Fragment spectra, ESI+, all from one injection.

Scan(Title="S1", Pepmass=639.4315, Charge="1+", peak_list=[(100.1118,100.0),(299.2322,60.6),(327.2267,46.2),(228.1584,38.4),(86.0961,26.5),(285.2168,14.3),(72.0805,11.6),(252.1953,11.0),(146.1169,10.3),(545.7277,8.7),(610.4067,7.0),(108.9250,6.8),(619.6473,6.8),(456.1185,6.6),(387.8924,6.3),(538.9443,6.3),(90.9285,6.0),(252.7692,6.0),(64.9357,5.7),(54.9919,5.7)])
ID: Likely formula C33H58N4O8 ([M+H]+, ion C33H59N4O8+). Class: Peptidomimetics. A better scan would help confirm this. Elutes at 1222 s.
Candidates for C33H58N4O8 [M+H]+, with the chance of each: Sporidesmolide-I, CC(C)CC1N=C(O)C(C(C)C)N=C(O)C(C(C)C)OC(=O)C(CC(C)C)N(C)C(=O)C(C(C)C)N=C(O)C(C(C)C)OC1=O, p=27%; CC(C)CC1NC(=O)C(C(C)C)NC(=O)CC(C)COC(=O)C(CC(C)C)N(C)C(=O)C(C(C)C)NC(=O)C(C(C)C)OC1=O, p=12%; something else, p=61%
Peak assignments: m/z 610.4067 C32H56N3O8+ (CH3N lost); m/z 327.2267 C17H31N2O4+; m/z 299.2322 C16H31N2O3+; m/z 285.2168 C15H29N2O3+; m/z 252.1953 C15H26NO2+; m/z 228.1584 C12H22NO3+; m/z 146.1169 C7H16NO2+; m/z 100.1118 C6H14N+; m/z 86.0961 C5H12N+; m/z 72.0805 C4H10N+

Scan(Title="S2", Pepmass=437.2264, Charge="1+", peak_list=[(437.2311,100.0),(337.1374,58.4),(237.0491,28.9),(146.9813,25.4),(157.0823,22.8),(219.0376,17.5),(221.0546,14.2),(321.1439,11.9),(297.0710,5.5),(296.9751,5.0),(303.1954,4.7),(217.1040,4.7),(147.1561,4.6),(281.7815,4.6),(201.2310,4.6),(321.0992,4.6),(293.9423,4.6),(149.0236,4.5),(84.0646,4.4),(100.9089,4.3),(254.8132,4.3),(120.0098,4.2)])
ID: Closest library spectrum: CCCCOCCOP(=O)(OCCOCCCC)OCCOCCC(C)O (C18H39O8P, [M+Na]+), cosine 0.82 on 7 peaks; too weak to name it. Elutes at 898 s.

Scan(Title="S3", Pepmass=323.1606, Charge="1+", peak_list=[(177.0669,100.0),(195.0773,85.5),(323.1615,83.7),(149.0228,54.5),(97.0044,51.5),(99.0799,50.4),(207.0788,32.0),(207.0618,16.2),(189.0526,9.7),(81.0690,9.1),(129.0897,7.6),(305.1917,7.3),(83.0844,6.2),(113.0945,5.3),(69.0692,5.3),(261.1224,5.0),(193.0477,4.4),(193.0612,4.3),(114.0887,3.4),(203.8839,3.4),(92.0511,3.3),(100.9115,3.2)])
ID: Fragments with one fitting formula: 99.0799 C6H11O+, 81.0690 C6H9+, 69.0692 C5H9+. Elutes at 663 s.

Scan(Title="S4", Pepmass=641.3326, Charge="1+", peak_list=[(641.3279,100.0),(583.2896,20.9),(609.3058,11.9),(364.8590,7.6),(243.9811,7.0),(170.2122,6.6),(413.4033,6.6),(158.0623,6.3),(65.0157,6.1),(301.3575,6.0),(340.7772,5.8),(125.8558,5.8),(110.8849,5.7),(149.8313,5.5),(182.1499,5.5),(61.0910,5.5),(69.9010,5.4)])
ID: Best ion formula, uncertain: C37H45N4O6+. Elutes at 1231 s.

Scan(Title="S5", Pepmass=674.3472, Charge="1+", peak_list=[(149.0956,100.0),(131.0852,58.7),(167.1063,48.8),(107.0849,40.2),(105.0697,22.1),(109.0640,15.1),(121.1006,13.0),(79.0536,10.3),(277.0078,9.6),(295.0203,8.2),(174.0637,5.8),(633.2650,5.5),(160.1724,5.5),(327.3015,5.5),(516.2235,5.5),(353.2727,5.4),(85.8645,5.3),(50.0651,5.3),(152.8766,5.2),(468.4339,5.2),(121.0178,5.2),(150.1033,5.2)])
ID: Fragments with one fitting formula: 149.0956 C10H13O+, 131.0852 C10H11+, 121.1006 C9H13+, 107.0849 C8H11+, 105.0697 C8H9+, 79.0536 C6H7+. Elutes at 1313 s.

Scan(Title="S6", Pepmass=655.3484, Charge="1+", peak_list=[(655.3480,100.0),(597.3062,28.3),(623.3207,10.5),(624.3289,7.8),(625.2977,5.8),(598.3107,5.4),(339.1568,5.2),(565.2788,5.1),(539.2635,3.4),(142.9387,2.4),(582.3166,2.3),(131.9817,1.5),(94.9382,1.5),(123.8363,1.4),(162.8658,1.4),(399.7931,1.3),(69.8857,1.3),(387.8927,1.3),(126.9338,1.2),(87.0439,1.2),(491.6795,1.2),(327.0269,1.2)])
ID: Likely formula C38H46N4O6 ([M+H]+, ion C38H47N4O6+). Class: Tetrapyrroles and derivatives. Elutes at 1291 s.
Candidates for C38H46N4O6 [M+H]+, with the chance of each: COC(=O)CCC1=C(C)c2cc3[nH]c(cc4[nH]c(cc5nc(cc1n2)C(CCC(=O)OC)=C5C)c(C(C)OC)c4C)c(C(C)OC)c3C, p=30%; C=CCOC(=O)CCC1C(C)C2=Cc3[nH]c(c(C(C)=O)c3C)C=C3NC(=Cc4[nH]c5c(c4C)=C(O)C(C(=O)OC)C=5C1N2)C(CC)C3C, p=4%; something else, p=66%
Peak assignments: m/z 655.3480 C38H47N4O6+ precursor; m/z 625.2977 C36H41N4O6+ (C2H6 lost); m/z 624.3289 C37H44N4O5+•; m/z 623.3207 C37H43N4O5+ (CH4O lost); m/z 597.3062 C35H41N4O5+ (C3H6O lost); m/z 565.2788 C34H37N4O4+ (C4H10O2 lost); m/z 539.2635 C32H35N4O4+; m/z 87.0439 C4H7O2+

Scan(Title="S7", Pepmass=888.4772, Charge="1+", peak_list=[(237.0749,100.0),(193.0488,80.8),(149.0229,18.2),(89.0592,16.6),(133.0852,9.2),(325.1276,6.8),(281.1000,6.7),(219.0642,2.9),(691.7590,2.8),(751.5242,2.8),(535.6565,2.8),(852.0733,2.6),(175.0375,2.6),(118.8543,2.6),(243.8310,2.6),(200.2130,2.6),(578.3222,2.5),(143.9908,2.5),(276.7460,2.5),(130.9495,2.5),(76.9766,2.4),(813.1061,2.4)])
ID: Best ion formula, uncertain: C40H74NO20+. Elutes at 664 s.
Peak assignments: m/z 325.1276 C16H21O7+; m/z 281.1000 C14H17O6+; m/z 237.0749 C12H13O5+; m/z 193.0488 C10H9O4+; m/z 149.0229 C8H5O3+; m/z 133.0852 C6H13O3+; m/z 89.0592 C4H9O2+

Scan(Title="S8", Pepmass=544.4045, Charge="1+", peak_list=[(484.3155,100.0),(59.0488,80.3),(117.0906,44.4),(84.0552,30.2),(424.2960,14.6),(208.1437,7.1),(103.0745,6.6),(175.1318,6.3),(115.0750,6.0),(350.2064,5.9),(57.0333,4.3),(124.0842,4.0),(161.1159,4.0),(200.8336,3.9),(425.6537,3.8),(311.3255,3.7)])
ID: Best ion formula, uncertain: C26H58NO10+. This spectrum alone may not be enough to confirm it. Some main peaks are unassigned, so the spectrum may be mixed. Elutes at 782 s.

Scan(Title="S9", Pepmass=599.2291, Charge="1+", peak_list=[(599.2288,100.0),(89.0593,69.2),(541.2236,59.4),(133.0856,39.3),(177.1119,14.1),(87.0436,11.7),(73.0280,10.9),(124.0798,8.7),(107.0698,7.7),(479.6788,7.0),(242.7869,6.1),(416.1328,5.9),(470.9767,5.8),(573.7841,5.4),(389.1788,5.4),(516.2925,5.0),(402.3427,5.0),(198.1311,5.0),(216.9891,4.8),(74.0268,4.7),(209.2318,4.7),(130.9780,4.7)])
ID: Fragments with one fitting formula: 133.0856 C6H13O3+, 107.0698 C4H11O3+, 89.0593 C4H9O2+, 87.0436 C4H7O2+, 73.0280 C3H5O2+. Commonly read as 133.0856 (polyethylene glycol unit), 89.0593 (polyethylene glycol unit), though other structures fit. Elutes at 595 s.

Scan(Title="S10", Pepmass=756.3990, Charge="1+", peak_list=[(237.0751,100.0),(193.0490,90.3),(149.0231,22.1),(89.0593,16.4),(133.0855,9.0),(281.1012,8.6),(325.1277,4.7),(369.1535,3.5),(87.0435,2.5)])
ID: Best ion formula, uncertain: C34H62NO17+. Elutes at 634 s.
Peak assignments: m/z 325.1277 C16H21O7+; m/z 281.1012 C14H17O6+; m/z 237.0751 C12H13O5+; m/z 193.0490 C10H9O4+; m/z 149.0231 C8H5O3+; m/z 133.0855 C6H13O3+; m/z 89.0593 C4H9O2+

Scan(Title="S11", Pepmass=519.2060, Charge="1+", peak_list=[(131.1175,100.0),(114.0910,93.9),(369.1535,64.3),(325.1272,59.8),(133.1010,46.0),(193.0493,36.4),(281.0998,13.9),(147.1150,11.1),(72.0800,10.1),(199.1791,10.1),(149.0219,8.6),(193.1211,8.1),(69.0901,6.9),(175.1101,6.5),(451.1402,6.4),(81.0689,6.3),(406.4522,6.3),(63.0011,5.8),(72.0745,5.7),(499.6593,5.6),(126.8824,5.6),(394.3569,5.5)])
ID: Fragments with one fitting formula: 133.1010 C10H13+, 131.1175 C6H15N2O+, 114.0910 C6H12NO+, 72.0800 C4H10N+. Elutes at 575 s.

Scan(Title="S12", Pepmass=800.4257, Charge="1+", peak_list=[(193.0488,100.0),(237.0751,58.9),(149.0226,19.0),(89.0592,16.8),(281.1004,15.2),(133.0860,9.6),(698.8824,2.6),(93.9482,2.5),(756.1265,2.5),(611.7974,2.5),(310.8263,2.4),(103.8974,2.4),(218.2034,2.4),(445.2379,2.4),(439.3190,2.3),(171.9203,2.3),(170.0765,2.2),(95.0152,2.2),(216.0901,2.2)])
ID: Best ion formula, uncertain: C36H66NO18+. Elutes at 646 s.
Peak assignments: m/z 281.1004 C14H17O6+; m/z 237.0751 C12H13O5+; m/z 193.0488 C10H9O4+; m/z 149.0226 C8H5O3+; m/z 133.0860 C6H13O3+; m/z 89.0592 C4H9O2+

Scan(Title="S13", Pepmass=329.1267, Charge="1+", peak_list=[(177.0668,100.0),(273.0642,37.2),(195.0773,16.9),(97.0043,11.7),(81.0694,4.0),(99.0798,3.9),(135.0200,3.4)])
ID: Ranked ion formulas (unconfirmed): C12H27O6P2+ 0.25; C17H23NaO3P+ 0.09. Mass differences fit C4H8 to 273.0642. Elutes at 533 s.

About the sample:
Source given for the study: environmental samples
Mass spectrometer: Q Exactive
Preparation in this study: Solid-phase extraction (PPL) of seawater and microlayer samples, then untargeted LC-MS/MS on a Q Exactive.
Extract: solid-phase extraction (PPL)
Material: sea surface microlayer
Setting: seaspray mesocosm
Study: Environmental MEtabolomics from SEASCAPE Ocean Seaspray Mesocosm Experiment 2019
